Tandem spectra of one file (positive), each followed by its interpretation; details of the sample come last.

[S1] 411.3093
strong (>30%): 69.034 [C4H5O+] 129.054 [C6H9O3+]
medium (5-30%): 79.961 81.070 [C6H9+] 83.049 [C5H7O+] 85.028 [C4H5O2+] 180.841 343.221 354.336
-> Tentative composition C24H43O5+. Confidence 0.80. RT = 7.1 min.
Ranked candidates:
CCCCCCCCC=CCCCCCCCC(=O)OC1COC2C(O)COC12 as [M+H]+: 0.42
Sorbitan monooleate, CCCCCCCCC=CCCCCCCCC(=O)OCC(O)C1OCC(O)C1O as [M+H-H2O]+: 0.12
something else: 0.46

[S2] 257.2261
strong (>30%): 257.226 [C19H29+ (precursor)]
medium (5-30%): 69.070 [C5H9+] 81.070 [C6H9+] 95.085 [C7H11+] 105.070 [C8H9+] 107.085 [C8H11+] 109.101 [C8H13+] 119.086 [C9H11+] 121.100 [C9H13+] 140.068 145.102 [C11H13+] 159.118 [C12H15+ loss of C7H14] 167.192 173.132 [C13H17+ loss of C6H12] 187.148 [C14H19+ loss of C5H10] 201.163 [C15H21+ loss of C4H8]
weak (<5%): 65.988 93.070 [C7H9+] 131.130
-> Composition C19H29+; not identified further. Confidence 0.95. RT = 7.1 min

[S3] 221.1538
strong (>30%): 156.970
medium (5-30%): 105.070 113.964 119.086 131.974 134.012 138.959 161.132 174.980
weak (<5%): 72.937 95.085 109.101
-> Composition C14H21O2+; not identified further. This scan alone may not settle the call. Some main peaks are unassigned, so the spectrum may be mixed. RT = 7.1 min

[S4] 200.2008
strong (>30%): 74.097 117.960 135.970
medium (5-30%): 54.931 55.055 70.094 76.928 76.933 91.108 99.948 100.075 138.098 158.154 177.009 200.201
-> Likely formula C12H25NO ([M+H]+, ion C12H26NO+). Some main peaks are unassigned, so the spectrum may be mixed. RT = 7.1 min

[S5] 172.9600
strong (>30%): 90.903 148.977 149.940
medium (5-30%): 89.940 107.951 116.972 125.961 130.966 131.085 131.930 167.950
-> Reads as inorganic or metal-containing ion. Confidence 0.80. RT = 7.1 min

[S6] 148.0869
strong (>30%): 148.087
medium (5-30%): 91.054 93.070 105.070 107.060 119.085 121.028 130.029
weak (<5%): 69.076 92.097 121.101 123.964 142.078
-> Tentative composition C8H10N3+. RT = 7.2 min

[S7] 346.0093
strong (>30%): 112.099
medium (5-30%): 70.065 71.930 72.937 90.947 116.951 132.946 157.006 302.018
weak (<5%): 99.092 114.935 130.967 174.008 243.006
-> Likely iron adduct ion: FeC10H14N2O8+. Confidence 0.67. RT = 7.2 min

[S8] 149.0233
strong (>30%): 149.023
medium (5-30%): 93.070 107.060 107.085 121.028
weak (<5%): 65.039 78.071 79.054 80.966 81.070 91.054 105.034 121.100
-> Composition C8H5O3+; not identified further. RT = 7.2 min

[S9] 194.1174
strong (>30%): 135.044 [C8H7O2+ loss of C3H9N] 194.117 [C11H16NO2+ (precursor)]
medium (5-30%): 58.066 [C3H8N+] 71.952 111.968 129.979 130.989 148.977
weak (<5%): 70.942 107.049 [C7H7O+ loss of C4H9NO] 111.984 112.967 112.978 130.966 136.047
-> [M]+ of C11H16NO2; best candidate, uncertain: (4-carboxyphenyl)methyl-trimethylazanium, C[N+](C)(C)Cc1ccc(C(=O)O)cc1. Confidence 0.53. RT = 7.2 min.
Ranked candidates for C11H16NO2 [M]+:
(4-carboxyphenyl)methyl-trimethylazanium, C[N+](C)(C)Cc1ccc(C(=O)O)cc1: 0.53
something else: 0.47

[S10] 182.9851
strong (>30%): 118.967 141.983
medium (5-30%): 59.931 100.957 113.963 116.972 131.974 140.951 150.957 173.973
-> Reads as inorganic or metal-containing ion. Confidence 0.80. RT = 7.3 min

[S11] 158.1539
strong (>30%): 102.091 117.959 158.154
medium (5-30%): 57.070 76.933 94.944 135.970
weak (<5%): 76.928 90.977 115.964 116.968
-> Likely formula C9H19NO ([M+H]+, ion C9H20NO+). RT = 7.3 min

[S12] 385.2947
strong (>30%): 69.034 [C4H5O+] 81.034 [C5H5O+] 83.049 [C5H7O+] 129.054 [C6H9O3+]
medium (5-30%): 57.034 [C3H5O+] 57.070 [C4H9+] 71.049 [C4H7O+] 71.086 [C5H11+] 81.070 [C6H9+] 85.101 [C6H13+] 95.085 [C7H11+] 99.044 [C5H7O2+] 111.044 [C6H7O2+] 385.294 [C22H41O5+ (precursor)]
weak (<5%): 61.029 [C2H5O2+] 67.055 [C5H7+] 85.028 [C4H5O2+] 109.101 [C8H13+]
-> Tentatively Span 40, CCCCCCCCCCCCCCCC(=O)OCC(O)C1OCC(O)C1O or a related isomer (C22H42O6, [M+H-H2O]+). Class: Fatty Acyls. Confidence 0.64. RT = 7.4 min.
Ranked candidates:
Span 40, CCCCCCCCCCCCCCCC(=O)OCC(O)C1OCC(O)C1O as [M+H-H2O]+: 0.64
CCCCCCCCCCCCCCCC(=O)OC1COC2C(O)COC12 as [M+H]+: 0.18
something else: 0.18

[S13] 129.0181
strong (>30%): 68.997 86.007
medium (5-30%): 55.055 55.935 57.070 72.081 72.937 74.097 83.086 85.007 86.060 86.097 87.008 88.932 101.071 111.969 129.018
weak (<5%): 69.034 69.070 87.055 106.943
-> Tentative composition C5H5O4+. This scan alone may not settle the call. RT = 7.4 min

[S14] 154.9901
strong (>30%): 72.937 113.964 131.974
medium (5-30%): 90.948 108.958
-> Reads as inorganic or metal-containing ion. Confidence 0.80. RT = 7.4 min

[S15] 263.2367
strong (>30%): 81.070 [C6H9+] 95.085 [C7H11+] 109.101 [C8H13+] 245.226 [C18H29+ loss of H2O] 263.236 [C18H31O+ (precursor)]
medium (5-30%): 57.070 [C4H9+] 67.054 [C5H7+] 69.070 [C5H9+] 71.086 [C5H11+] 83.085 [C6H11+] 91.054 [C7H7+] 93.070 [C7H9+] 97.101 [C7H13+] 105.070 [C8H9+] 107.085 [C8H11+] 119.086 [C9H11+] 121.101 [C9H13+] 123.117 [C9H15+] 133.101 [C10H13+] 135.116 [C10H15+] 137.096 [C9H13O+] 147.117 [C11H15+] 149.132 [C11H17+] 161.132 [C12H17+] 163.148 [C12H19+] 175.148 [C13H19+ loss of C5H12O]
weak (<5%): 55.055 [C4H7+] 151.148 [C11H19+]
-> Composition C18H31O+; not identified further. Class: Fatty Acyls. Confidence 1.00. RT = 7.4 min

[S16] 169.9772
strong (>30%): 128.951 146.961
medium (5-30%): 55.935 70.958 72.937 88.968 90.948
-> Reads as inorganic or metal-containing ion. Confidence 0.80. RT = 7.4 min

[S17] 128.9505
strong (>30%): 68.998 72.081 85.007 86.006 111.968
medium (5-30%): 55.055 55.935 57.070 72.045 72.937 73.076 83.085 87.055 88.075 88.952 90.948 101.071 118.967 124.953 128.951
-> Reads as inorganic or metal-containing ion. This scan alone may not settle the call. Confidence 0.78. RT = 7.4 min

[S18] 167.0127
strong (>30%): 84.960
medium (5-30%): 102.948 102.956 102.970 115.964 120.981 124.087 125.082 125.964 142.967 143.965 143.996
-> Reads as inorganic or metal-containing ion. Confidence 0.80. RT = 7.4 min

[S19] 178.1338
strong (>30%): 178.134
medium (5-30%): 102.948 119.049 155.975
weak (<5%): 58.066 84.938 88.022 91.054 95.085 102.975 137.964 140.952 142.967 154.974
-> Tentative composition C10H16N3+. This spectrum alone may not be enough to confirm it. RT = 7.5 min

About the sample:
Organism: Homo sapiens
Mass spectrometer: Q Exactive
This injection: material: blood plasma; time: Visit1; clinical group: sleep deprivation; method: C18 positive mode Q Exactive; sampling clock time: 17:20; extract: methanol-water (4:1)
Title: ONR Primary - Human-Plasma
Repository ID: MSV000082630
